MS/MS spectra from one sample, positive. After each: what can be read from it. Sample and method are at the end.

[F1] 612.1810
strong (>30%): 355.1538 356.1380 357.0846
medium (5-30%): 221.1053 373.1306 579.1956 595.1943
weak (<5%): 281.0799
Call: Reads as siloxane background ion. This scan alone may not settle the call. (p = 0.93). Observed at 20.5 min.

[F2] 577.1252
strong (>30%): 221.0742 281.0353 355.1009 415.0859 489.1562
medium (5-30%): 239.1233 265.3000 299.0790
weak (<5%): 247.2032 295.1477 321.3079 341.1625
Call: Reads as siloxane background ion. This scan alone may not settle the call. (p = 0.93). Observed at 20.6 min.

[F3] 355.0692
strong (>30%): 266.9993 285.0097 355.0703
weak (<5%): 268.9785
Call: Reads as siloxane background ion. (p = 0.95). Observed at 20.6 min.

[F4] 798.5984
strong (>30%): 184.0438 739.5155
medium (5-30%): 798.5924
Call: Tentative composition C45H85NO8P+. This scan alone may not settle the call. Observed at 20.7 min.

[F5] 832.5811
strong (>30%): 146.9819 [C2H5NaO4P+] 649.5169
medium (5-30%): 341.3055 [C21H41O3+] 627.5348 773.5092 [C43H75NaO8P+ (loss of C3H9N)]
weak (<5%): 489.2378 [C25H39NaO6P+] 832.5831 [C46H84NNaO8P+ precursor]
Call: Tentatively the lipid PC 38:4 (C46H84NO8P, [M+Na]+). (p = 0.50). Observed at 20.8 min.

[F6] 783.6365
strong (>30%): 184.0622 [C11H8N2O+•]
medium (5-30%): 723.5508 724.5383 765.6495
Call: Probably SM 40:3;O2, C45H87N2O6P, as [M+H]+. This scan alone may not settle the call. (p = 0.77). Observed at 20.9 min.

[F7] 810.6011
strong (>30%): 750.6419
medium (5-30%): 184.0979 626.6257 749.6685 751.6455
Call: Tentative composition C46H85NO8P+. Much of the strong signal is not assigned to this ion. Observed at 21.1 min.

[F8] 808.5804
strong (>30%): 146.9819 [C2H5NaO4P+] 603.5348 625.5164
medium (5-30%): 184.0735 465.2377 [C23H39NaO6P+] 749.5098 [C41H75NaO8P+ (loss of C3H9N)] 808.5842 [C44H84NNaO8P+ precursor]
Call: Ion C44H84NNaO8P+, likely [M+Na]+ of C44H84NO8P; structure open. (p = 0.70). Observed at 21.1 min.

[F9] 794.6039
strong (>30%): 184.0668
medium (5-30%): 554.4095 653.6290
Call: Tentative composition C46H85NO7P+. Much of the strong signal is not assigned to this ion. Observed at 21.2 min.

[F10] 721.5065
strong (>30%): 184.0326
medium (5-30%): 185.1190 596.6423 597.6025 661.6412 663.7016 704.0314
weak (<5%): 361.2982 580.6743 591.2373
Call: Tentative composition C38H73O12+. This scan alone may not settle the call. Observed at 21.2 min.

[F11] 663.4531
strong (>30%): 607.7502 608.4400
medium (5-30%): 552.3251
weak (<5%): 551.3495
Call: The ion is C42H64O4P+. This scan alone may not settle the call. Observed at 21.2 min.

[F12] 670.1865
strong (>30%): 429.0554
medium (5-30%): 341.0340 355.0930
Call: Reads as siloxane background ion. This scan alone may not settle the call. (p = 0.93). Observed at 21.3 min.

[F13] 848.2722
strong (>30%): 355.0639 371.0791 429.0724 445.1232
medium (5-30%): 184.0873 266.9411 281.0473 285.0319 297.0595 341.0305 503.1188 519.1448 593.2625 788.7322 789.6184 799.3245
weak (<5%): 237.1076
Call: Reads as siloxane background ion. This scan alone may not settle the call. (p = 0.93). Observed at 21.4 min.

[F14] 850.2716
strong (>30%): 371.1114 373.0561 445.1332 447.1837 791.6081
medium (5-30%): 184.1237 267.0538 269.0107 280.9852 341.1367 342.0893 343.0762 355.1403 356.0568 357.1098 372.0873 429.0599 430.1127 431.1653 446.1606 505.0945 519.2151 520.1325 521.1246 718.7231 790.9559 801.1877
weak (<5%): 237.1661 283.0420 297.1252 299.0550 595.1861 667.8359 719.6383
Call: Reads as siloxane background ion. This scan alone may not settle the call. (p = 0.93). Observed at 21.4 min.

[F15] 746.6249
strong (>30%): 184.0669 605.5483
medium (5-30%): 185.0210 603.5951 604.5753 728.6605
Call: Tentative composition C42H86N2O6P+. What was isolated is the M+1 isotope of that ion. Observed at 21.4 min.

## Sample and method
Sample origin: Homo sapiens
Mass spectrometer: LTQ Velos ETD
Method: LC-MS/MS lipidomics positive mode
Material: blood plasma
Clinical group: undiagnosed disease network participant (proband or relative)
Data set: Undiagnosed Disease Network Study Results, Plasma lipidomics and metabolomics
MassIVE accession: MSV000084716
